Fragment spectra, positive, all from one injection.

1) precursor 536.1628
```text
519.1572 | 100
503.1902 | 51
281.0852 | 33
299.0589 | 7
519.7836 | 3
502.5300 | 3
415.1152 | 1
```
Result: Reads as siloxane background ion. A better scan would help confirm this. RT 55.4 min.

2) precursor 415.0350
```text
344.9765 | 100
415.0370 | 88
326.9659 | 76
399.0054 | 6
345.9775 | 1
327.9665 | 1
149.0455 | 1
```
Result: Reads as inorganic or metal-containing ion. RT 55.6 min.

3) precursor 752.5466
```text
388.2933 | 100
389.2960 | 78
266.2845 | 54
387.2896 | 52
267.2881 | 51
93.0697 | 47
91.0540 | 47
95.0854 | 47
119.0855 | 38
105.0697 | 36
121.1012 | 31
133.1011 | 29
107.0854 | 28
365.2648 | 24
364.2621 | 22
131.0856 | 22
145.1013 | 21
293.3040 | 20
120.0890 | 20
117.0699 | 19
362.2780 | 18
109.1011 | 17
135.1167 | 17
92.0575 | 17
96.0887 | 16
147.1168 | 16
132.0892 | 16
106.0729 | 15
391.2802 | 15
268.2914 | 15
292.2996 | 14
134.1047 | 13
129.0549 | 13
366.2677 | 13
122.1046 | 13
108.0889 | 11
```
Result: Low-mass fragments fit 147.1168 C11H15+, 145.1013 C11H13+, 135.1167 C10H15+, 133.1011 C10H13+, 131.0856 C10H11+, 129.0549 C6H9O3+, 121.1012 C9H13+, 119.0855 C9H11+, 117.0699 C9H9+, 109.1011 C8H13+, 107.0854 C8H11+, 105.0697 C8H9+, 95.0854 C7H11+, 93.0697 C7H9+, 91.0540 C7H7+. RT 55.5 min.

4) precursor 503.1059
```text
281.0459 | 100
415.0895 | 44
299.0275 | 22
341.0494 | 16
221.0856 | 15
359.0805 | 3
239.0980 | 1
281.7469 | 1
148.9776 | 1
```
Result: Reads as siloxane background ion. A better scan would help confirm this. RT 55.6 min.

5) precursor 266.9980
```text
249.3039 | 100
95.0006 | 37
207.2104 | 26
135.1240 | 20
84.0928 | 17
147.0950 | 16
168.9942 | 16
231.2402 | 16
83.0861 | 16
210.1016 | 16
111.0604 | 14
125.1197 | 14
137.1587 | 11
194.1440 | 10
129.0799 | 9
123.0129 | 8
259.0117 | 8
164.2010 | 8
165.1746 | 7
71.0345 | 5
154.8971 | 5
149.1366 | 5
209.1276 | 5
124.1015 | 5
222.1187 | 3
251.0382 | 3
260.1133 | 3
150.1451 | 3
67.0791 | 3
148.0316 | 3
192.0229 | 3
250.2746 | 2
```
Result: Reads as inorganic or metal-containing ion. A better scan would help confirm this. RT 55.6 min.

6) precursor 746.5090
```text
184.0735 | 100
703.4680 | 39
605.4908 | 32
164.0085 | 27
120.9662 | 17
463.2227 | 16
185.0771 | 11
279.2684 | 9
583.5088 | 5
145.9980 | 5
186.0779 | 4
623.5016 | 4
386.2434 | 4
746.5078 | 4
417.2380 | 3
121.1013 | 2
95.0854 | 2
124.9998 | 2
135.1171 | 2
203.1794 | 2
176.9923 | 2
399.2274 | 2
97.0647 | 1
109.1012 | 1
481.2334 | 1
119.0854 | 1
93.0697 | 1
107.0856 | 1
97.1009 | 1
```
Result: Best ion formula, uncertain: C41H74NNaO7P+. Class: Glycerophospholipids. A better scan would help confirm this. RT 55.4 min.
Annotated peaks: 145.9980: C2H6NNaO3P+ | 164.0085: C2H8NNaO4P+ | 279.2684: C19H35O+ | 463.2227: C23H37NaO6P+ | 605.4908: C39H66NaO3+ | 703.4680: C39H69NaO7P+ | 746.5078: C41H74NNaO7P+ precursor

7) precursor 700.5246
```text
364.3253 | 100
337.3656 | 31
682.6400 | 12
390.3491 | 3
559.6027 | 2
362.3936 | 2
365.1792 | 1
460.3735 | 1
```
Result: Ion formula C39H75NO7P+; adduct and structure open. Class: Glycerophospholipids. A better scan would help confirm this. RT 55.5 min.

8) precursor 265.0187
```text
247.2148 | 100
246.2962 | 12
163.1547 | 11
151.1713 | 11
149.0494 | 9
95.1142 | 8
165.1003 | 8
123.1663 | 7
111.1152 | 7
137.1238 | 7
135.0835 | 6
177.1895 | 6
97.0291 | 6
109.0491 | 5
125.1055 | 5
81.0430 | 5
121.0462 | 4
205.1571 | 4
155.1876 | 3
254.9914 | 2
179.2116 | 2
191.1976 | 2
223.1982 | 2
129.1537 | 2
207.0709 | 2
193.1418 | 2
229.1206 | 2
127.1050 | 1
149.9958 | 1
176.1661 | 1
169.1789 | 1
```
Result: Reads as inorganic or metal-containing ion. A better scan would help confirm this. RT 55.6 min.

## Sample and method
Species: Homo sapiens
Acquired on: LTQ Orbitrap Velos
Preparation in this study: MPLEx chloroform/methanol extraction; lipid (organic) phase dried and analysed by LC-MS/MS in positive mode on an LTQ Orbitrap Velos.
Method: lipidomics, positive mode
Material: Calu-3 2B4 cells
Time: 3 hours
Treatment: MERS-CoV delta4b mutant infection
Data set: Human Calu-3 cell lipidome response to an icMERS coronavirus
